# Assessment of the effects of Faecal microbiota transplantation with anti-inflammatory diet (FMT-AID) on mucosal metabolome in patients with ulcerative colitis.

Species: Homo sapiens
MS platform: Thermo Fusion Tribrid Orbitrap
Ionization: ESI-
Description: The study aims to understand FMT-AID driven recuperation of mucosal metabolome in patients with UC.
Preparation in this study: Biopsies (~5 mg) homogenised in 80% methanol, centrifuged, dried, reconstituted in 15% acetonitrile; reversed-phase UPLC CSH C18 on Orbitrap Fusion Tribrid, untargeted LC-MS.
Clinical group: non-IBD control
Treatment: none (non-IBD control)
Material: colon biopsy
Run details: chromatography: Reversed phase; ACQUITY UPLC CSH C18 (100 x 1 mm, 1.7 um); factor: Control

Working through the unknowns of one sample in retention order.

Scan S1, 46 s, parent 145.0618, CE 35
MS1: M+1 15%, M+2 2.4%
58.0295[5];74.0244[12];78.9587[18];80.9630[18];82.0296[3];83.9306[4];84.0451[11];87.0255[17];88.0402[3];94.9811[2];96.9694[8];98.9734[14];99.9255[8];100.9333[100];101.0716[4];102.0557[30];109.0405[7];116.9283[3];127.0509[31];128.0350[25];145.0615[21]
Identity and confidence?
The ion is C5H9N2O3-. Much of the strong signal is not assigned to this ion.

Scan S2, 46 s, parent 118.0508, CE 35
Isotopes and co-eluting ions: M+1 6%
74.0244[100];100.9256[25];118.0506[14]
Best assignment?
[M-H]- of C4H9NO3, probably threonine, CC(O)C(N)C(=O)O. (p = 0.80).
Peak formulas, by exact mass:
74.0244 C2H4NO2- glycinate
118.0506 C4H8NO3- precursor
Candidates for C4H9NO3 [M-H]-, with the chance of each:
threonine, CC(O)C(N)C(=O)O 0.80
other 0.20

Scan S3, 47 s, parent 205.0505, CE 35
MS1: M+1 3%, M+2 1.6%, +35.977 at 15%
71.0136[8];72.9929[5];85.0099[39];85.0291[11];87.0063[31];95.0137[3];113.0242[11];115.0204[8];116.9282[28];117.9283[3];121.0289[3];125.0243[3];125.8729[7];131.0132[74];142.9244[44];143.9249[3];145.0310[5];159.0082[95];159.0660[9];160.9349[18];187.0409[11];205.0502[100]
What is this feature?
Ion formula probably C11H9O4-. This scan alone may not settle the call. (p = 0.76).
Peak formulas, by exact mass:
71.0136 C3H3O2-
72.9929 C2HO3-
85.0291 C4H5O2-
113.0242 C5H5O3- loss of C6H4O
205.0502 C11H9O4- precursor

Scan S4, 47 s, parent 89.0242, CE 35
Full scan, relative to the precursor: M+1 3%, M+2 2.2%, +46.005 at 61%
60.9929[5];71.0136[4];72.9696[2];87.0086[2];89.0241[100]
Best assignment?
C3H5O3-; most likely C3H6O3 as [M-H]-. No structure assigned. This scan alone may not settle the call. (p = 0.73).
Peak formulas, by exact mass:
60.9929 CHO3- loss of C2H4
71.0136 C3H3O2- loss of H2O
89.0241 C3H5O3- precursor
Candidates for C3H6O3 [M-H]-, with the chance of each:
Dihydroxyacetone, O=C(CO)CO 0.29
other 0.71

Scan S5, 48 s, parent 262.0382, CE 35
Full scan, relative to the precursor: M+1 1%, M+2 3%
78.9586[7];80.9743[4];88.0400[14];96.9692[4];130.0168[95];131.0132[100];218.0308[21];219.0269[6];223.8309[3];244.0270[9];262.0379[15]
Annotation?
Likely metal adduct ion. (p = 0.60)

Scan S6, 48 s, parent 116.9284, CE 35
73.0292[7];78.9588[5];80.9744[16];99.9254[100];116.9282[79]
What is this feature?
Likely inorganic or metal-containing ion. (p = 0.80)

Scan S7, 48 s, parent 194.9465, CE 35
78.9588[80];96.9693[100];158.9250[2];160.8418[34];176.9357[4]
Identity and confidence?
Likely inorganic or metal-containing ion. (p = 0.80)

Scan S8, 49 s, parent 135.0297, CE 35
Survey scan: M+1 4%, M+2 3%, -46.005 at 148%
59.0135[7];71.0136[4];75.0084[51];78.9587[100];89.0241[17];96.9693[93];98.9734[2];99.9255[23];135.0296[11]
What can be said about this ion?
Ion formula probably C4H7O5-. Possibly formed in the source. Much of the strong signal is not assigned to this ion.

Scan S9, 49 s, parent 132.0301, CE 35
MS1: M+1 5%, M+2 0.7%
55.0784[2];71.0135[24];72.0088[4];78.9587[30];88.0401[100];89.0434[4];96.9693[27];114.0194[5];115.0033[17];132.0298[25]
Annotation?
Tentatively Aspartic acid, NC(CC(=O)O)C(=O)O (C4H7NO4, [M-H]-). (p = 0.65).
Peak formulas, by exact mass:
71.0135 C3H3O2- loss of CH3NO2
72.0088 C2H2NO2- loss of C2H4O2
88.0401 C3H6NO2- loss of CO2
114.0194 C4H4NO3- loss of H2O
115.0033 C4H3O4- loss of NH3
132.0298 C4H6NO4- precursor
Candidates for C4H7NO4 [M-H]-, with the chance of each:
Aspartic acid, NC(CC(=O)O)C(=O)O 0.65
other 0.35

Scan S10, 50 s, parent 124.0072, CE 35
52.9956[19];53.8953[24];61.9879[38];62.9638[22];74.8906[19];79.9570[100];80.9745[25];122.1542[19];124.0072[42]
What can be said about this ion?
Likely inorganic or metal-containing ion. (p = 0.65)

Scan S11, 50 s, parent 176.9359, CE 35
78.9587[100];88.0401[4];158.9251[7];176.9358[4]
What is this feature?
Likely inorganic or metal-containing ion. (p = 0.80)

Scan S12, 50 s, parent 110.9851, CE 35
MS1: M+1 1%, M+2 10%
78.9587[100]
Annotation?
[M-H]- of CH5O4P, probably Methyl dihydrogen phosphate, COP(=O)(O)O. (p = 0.81).
Peak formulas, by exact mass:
78.9587 O3P- metaphosphate
Candidates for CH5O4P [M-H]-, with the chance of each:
Methyl dihydrogen phosphate, COP(=O)(O)O 0.81
other 0.19

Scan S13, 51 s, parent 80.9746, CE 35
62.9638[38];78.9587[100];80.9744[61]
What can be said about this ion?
The ion is H2O3P-. Possibly formed in the source.

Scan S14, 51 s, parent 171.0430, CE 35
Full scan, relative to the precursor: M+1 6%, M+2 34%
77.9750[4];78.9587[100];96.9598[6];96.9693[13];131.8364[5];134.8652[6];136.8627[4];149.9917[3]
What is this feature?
Likely inorganic or metal-containing ion. (p = 0.80)

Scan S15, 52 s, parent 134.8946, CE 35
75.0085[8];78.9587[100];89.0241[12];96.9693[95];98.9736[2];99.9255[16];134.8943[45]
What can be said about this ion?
Likely inorganic or metal-containing ion. (p = 0.80) The spectrum may be mixed.

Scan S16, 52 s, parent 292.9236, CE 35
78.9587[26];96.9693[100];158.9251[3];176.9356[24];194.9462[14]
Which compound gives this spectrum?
Likely inorganic or metal-containing ion. (p = 0.80)

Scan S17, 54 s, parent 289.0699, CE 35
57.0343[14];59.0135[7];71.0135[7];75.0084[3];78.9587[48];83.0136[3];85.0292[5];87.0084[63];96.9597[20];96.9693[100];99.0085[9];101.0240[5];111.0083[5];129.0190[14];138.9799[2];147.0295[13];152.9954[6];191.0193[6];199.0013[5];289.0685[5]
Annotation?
Candidate ion formulas, none certain: C8H18O9P- (score 0.66, explains 93%); C9H18ClO8- (score 0.15, explains 90%). Under C8H18O9P-: fragment formulas: 199.0013 C4H8O7P-, 152.9954 C3H6O5P-, 147.0295 C5H7O5-, 129.0190 C5H5O4-, 111.0083 C5H3O3-, 101.0240 C4H5O3-, 99.0085 C4H3O3-, 96.9693 H2O4P-, 87.0084 C3H3O3-, 85.0292 C4H5O2-, 78.9587 O3P-, 71.0135 C3H3O2-, 59.0135 C2H3O2-, 57.0343 C3H5O-. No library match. The spectrum may be mixed.

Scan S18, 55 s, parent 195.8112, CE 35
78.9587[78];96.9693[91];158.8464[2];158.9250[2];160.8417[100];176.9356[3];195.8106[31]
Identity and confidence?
Likely inorganic or metal-containing ion. (p = 0.80)

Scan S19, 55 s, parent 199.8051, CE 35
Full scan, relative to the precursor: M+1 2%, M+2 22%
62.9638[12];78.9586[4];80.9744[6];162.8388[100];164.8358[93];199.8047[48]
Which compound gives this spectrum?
Likely inorganic or metal-containing ion. This scan alone may not settle the call. (p = 0.78)

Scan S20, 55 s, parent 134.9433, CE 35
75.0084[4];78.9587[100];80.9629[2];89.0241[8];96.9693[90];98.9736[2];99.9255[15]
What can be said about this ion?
Likely inorganic or metal-containing ion. (p = 0.80) The spectrum may be mixed.

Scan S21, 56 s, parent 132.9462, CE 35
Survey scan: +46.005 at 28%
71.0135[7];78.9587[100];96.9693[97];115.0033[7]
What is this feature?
Likely inorganic or metal-containing ion. This scan alone may not settle the call. (p = 0.78)

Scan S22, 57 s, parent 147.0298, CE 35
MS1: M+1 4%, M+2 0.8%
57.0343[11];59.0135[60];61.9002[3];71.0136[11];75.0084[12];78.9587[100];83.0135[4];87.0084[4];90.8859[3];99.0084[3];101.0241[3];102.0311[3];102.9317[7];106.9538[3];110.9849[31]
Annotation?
The ion is C5H7O5-. Much of the strong signal is not assigned to this ion.
